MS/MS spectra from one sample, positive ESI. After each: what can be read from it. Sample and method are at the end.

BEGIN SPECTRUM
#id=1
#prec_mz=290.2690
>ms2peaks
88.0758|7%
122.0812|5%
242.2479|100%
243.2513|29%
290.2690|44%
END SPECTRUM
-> C16H36NO3+; most likely C16H35NO3 as [M+H]+. No structure assigned. Class: Organonitrogen compounds. Retention 349 s.
Ranked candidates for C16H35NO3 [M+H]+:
  46% N,N-bis(2-hydroxyethyl)dodecan-1-amine oxide, CCCCCCCCCCCC[N+]([O-])(CCO)CCO
  54% not listed
Annotated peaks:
  88.0758: C4H10NO+
  122.0812: C4H12NO3+
  242.2479: C15H32NO+ (loss of CH4O2)
  290.2690: C16H36NO3+ precursor

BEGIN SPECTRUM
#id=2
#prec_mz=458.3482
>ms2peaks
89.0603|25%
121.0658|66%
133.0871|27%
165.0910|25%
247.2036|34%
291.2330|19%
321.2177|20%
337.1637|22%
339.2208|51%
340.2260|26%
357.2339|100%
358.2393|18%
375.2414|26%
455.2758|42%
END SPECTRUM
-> Composition C25H48NO6+; not identified further. This scan alone may not settle the call. Much of the strong signal is not assigned to this ion. Retention 461 s.

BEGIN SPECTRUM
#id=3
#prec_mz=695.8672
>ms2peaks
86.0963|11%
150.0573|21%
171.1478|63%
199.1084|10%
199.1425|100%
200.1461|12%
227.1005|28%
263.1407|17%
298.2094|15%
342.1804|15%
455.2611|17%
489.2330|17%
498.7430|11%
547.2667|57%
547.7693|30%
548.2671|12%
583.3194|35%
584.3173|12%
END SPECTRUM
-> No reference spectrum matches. No confident formula. Low-mass fragments fit 86.0963 C5H12N+. Retention 299 s.

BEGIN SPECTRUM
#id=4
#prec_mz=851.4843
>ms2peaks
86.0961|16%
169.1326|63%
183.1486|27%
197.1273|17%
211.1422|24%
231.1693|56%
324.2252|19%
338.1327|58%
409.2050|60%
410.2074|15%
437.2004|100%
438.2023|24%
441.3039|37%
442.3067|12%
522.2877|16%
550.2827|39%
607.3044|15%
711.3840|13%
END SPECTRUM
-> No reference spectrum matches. No confident formula. Low-mass fragments fit 86.0961 C5H12N+. Retention 308 s.

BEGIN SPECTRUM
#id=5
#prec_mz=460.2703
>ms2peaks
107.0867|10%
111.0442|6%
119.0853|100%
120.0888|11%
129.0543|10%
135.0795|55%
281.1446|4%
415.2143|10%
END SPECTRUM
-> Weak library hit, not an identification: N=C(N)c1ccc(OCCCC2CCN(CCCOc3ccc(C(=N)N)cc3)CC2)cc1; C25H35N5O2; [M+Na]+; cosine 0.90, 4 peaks. No confident formula. Low-mass fragments fit 119.0853 C9H11+. Retention 378 s.

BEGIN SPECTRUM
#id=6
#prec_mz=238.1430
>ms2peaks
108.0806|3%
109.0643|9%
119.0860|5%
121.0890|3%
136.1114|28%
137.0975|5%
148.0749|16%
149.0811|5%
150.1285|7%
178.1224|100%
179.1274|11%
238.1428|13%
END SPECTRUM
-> C13H20NO3+; most likely C13H19NO3 as [M+H]+. No structure assigned. Retention 329 s.
Annotated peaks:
  109.0643: C7H9O+
  119.0860: C9H11+
  136.1114: C9H14N+
  148.0749: C9H10NO+ (loss of C4H10O2)
  150.1285: C10H16N+ (loss of C3H4O3)
  178.1224: C11H16NO+ (loss of C2H4O2)
  238.1428: C13H20NO3+ precursor

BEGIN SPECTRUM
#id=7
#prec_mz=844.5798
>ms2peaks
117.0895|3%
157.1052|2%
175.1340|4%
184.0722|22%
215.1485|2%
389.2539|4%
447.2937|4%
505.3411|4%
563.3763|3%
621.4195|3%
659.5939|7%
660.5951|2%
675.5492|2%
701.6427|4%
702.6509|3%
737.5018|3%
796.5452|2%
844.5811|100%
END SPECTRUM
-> Tentative composition C47H84NNaO8P+. This scan alone may not settle the call. Retention 630 s.
Annotated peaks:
  184.0722: C9H12O4+•
  505.3411: C28H51NaO4P+
  737.5018: C41H72NO8P+•
  844.5811: C47H84NNaO8P+ precursor

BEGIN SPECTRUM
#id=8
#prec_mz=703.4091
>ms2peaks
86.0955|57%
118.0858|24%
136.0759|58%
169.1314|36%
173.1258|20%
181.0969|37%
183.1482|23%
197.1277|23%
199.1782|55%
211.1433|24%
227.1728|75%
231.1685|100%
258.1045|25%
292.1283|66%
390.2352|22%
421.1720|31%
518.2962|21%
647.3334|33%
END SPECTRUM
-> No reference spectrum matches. No confident formula. Low-mass fragments fit 136.0759 C8H10NO+, 118.0858 C5H12NO2+, 86.0955 C5H12N+. Retention 306 s.

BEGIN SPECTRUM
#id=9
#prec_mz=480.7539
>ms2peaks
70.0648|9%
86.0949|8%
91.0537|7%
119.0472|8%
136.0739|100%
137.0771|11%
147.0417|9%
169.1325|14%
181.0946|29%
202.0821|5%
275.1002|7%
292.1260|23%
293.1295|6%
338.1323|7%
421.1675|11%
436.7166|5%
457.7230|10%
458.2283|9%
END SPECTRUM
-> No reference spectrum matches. No confident formula. Low-mass fragments fit 91.0537 C7H7+, 70.0648 C4H8N+. Retention 294 s.

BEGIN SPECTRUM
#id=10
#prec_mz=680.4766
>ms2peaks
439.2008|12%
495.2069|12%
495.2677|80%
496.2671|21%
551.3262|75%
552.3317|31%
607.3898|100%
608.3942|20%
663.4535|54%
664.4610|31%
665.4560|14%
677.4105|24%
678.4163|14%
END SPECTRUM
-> Likely Tris(2,4-di-tert-butylphenyl)phosphate, CC(C)(C)c1ccc(OP(=O)(Oc2ccc(C(C)(C)C)cc2C(C)(C)C)Oc2ccc(C(C)(C)C)cc2C(C)(C)C)c(C(C)(C)C)c1 (C42H63O4P, [M+NH4]+). Class: Organic phosphoric acids and derivatives. Retention 709 s.
Ranked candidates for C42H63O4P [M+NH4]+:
  79% Tris(2,4-di-tert-butylphenyl)phosphate, CC(C)(C)c1ccc(OP(=O)(Oc2ccc(C(C)(C)C)cc2C(C)(C)C)Oc2ccc(C(C)(C)C)cc2C(C)(C)C)c(C(C)(C)C)c1
  21% not listed
Annotated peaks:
  439.2008: C26H32O4P+
  495.2677: C30H40O4P+
  551.3262: C34H48O4P+
  607.3898: C38H56O4P+ (loss of C4H11N)
  663.4535: C42H64O4P+ (loss of NH3)
  664.4610: C42H65O4P+•

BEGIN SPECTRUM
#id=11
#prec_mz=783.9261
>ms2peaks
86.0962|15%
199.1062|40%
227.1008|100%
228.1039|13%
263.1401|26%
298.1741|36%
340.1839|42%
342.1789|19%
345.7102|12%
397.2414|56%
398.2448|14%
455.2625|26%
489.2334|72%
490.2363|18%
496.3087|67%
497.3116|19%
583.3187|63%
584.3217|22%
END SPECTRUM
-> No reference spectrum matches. No confident formula. Low-mass fragments fit 86.0962 C5H12N+. Retention 302 s.

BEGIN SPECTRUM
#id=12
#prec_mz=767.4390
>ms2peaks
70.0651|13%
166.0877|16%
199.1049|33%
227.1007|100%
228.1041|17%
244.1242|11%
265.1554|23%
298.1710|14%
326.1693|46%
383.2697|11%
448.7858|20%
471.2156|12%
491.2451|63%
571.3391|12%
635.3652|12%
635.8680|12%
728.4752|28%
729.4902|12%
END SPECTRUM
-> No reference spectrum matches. No confident formula. Low-mass fragments fit 70.0651 C4H8N+. Retention 307 s.

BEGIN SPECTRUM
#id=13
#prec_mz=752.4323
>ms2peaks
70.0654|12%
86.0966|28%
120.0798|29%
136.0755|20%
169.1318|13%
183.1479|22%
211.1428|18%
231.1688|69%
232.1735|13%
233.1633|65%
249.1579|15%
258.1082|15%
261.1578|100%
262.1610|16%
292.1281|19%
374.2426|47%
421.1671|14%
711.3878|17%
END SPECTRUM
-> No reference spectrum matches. No confident formula. Low-mass fragments fit 86.0966 C5H12N+, 70.0654 C4H8N+. Retention 317 s.

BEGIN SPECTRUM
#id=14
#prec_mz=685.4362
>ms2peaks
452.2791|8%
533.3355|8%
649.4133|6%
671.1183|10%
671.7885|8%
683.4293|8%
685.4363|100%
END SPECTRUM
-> Composition C42H63NaO4P+; not identified further. Another ion of the same compound would help confirm this. Retention 712 s.

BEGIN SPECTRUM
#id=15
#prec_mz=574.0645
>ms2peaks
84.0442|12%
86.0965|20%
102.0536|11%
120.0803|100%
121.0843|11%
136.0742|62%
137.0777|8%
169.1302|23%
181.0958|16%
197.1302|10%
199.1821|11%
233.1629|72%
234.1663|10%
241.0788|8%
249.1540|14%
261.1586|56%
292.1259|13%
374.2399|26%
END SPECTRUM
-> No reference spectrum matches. No confident formula. Low-mass fragments fit 120.0803 C8H10N+, 86.0965 C5H12N+, 84.0442 C4H6NO+. Retention 318 s.

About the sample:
Source given for the study: food fermentation metagenome
Acquired on: maXis
Preparation in this study: Standard ethanol extraction; C18 reversed-phase UHPLC on a Bruker maXis Impact, positive polarity LC-MS/MS.
Food category: Cheese_sheep_semi_hard_or_soft
Extract: ethanol
Method: C18 RP-UHPLC, positive, maXis Impact
Material: tomme brulee cheese
Dataset: GFOP - Food - Plate7 cheese
